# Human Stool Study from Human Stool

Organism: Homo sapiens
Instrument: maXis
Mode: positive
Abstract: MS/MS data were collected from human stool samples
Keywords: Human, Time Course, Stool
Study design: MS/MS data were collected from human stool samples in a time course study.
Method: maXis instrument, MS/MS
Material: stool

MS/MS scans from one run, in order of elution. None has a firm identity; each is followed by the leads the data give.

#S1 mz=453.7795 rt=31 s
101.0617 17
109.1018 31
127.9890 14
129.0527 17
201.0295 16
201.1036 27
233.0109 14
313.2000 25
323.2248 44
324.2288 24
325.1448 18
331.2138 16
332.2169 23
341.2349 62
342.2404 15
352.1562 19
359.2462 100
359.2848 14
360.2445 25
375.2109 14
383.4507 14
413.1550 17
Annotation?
Low-mass fragments fit 109.1018 C8H13+, 101.0617 C5H9O2+.

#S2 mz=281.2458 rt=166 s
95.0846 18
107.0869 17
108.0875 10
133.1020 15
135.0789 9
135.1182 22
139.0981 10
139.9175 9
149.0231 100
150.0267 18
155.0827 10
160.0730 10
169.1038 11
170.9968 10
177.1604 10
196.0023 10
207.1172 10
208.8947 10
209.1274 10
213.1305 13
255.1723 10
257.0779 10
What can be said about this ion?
Low-mass fragments fit 135.1182 C10H15+, 107.0869 C8H11+.

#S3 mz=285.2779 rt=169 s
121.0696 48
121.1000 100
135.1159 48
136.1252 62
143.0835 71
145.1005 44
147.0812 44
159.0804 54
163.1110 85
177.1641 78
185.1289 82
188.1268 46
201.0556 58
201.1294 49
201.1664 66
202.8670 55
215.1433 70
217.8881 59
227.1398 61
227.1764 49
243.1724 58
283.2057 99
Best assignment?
Tentative composition C18H37O2+. Some main peaks are unassigned, so the spectrum may be mixed.

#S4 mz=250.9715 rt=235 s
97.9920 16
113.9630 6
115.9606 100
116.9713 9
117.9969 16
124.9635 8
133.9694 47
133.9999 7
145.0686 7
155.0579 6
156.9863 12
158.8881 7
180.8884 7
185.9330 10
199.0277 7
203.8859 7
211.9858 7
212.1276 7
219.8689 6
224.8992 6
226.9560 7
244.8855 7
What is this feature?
Ranked ion formulas (unconfirmed): C7H8ClN2O2S2+ 0.17.

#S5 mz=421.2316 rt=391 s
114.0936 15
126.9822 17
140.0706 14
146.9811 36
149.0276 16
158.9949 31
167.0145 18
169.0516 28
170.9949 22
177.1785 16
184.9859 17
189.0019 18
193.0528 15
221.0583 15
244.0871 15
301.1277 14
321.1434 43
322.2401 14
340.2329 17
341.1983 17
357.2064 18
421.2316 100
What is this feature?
Composition C18H39NaO7P+; not identified further. A better scan would help confirm this.

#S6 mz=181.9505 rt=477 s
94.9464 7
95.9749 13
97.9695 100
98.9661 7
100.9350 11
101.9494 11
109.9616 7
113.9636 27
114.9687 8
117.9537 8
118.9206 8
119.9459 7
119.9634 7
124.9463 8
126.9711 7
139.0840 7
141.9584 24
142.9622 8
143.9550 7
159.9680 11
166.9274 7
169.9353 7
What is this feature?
Reads as inorganic or metal-containing ion. A better scan would help confirm this. Estimated probability 0.78.

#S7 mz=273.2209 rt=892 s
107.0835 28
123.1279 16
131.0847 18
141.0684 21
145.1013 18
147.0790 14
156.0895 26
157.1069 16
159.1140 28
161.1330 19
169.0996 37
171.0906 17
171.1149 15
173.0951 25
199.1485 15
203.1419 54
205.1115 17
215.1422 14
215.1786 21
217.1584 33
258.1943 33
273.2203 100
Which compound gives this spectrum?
Tentative composition C19H29O+. Some main peaks are unassigned, so the spectrum may be mixed.

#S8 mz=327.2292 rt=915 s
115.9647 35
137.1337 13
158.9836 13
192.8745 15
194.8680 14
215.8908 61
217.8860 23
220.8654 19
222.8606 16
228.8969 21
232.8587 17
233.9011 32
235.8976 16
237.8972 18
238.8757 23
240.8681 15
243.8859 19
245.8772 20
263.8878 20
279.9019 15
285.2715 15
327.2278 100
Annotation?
Low-mass fragments fit 137.1337 C10H17+.

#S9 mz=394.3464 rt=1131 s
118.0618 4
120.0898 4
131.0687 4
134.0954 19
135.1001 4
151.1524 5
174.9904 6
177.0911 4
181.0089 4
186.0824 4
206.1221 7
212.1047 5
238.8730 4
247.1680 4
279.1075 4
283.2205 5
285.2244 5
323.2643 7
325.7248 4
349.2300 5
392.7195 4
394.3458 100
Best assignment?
Tentative composition C28H44N+. A better scan would help confirm this.

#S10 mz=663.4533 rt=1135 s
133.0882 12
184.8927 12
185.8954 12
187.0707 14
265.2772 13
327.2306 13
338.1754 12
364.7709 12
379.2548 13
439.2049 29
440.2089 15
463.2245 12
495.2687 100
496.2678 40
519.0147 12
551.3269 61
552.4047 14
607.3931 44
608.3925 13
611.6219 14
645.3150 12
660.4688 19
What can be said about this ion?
Ion C42H64O4P+, likely [M+H]+ of C42H63O4P; structure open.

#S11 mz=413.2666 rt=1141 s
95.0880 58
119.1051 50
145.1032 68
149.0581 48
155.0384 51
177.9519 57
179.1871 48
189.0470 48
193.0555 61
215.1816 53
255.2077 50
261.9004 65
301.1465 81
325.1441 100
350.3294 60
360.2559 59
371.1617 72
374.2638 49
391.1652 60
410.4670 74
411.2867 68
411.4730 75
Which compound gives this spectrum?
Tentative composition C24H38NaO4+. This ion alone may not settle the call. Some main peaks are unassigned, so the spectrum may be mixed.

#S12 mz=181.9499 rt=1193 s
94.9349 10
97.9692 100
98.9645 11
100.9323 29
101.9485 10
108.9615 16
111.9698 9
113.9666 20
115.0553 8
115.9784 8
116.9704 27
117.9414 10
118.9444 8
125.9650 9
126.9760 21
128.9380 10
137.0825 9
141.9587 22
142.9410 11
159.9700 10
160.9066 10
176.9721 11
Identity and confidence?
Reads as inorganic or metal-containing ion. A better scan would help confirm this. Estimated probability 0.78.
